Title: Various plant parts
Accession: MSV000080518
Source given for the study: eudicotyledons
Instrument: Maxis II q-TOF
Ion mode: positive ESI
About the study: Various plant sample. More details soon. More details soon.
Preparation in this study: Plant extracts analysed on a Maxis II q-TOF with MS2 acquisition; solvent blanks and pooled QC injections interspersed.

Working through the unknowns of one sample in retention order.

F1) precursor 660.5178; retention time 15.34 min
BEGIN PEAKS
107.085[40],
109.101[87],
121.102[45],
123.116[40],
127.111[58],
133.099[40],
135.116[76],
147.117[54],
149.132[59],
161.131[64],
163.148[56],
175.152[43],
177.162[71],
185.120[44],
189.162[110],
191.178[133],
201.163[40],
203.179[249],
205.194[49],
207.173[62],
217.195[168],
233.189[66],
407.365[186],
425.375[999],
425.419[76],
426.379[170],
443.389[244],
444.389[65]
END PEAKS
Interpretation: Best ion formula, uncertain: C40H70NO6+.
Peak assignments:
  443.389 = C30H51O2+
  425.375 = C30H49O+
  407.365 = C30H47+
  233.189 = C16H25O+
  217.195 = C16H25+
  207.173 = C14H23O+
  205.194 = C15H25+
  177.162 = C13H21+
  147.117 = C11H15+
  133.099 = C10H13+
  127.111 = C8H15O+
  109.101 = C8H13+

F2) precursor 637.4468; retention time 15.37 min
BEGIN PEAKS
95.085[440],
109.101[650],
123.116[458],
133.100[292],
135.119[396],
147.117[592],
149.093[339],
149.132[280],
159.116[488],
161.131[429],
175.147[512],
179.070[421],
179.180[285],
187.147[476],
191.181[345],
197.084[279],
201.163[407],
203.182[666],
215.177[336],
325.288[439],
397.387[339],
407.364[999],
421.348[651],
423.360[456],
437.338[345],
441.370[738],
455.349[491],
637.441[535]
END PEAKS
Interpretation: Best ion formula, uncertain: C40H61O6+.
Peak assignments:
  637.441 = precursor
  455.349 = C30H47O3+
  441.370 = C30H49O2+
  437.338 = C30H45O2+
  423.360 = C30H47O+
  407.364 = C30H47+
  325.288 = C24H37+
  215.177 = C16H23+
  201.163 = C15H21+
  187.147 = C14H19+
  179.180 = C13H23+
  179.070 = C10H11O3+
  175.147 = C13H19+
  159.116 = C12H15+
  147.117 = C11H15+
  133.100 = C10H13+
  109.101 = C8H13+
  95.085 = C7H11+

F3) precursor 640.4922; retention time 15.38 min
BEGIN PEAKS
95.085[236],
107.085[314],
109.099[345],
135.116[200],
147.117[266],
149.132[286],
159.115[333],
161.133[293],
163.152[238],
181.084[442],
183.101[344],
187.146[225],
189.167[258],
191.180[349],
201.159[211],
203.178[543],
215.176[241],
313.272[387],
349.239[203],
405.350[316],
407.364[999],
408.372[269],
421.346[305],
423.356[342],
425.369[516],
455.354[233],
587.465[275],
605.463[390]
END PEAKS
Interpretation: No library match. Formula: undetermined.
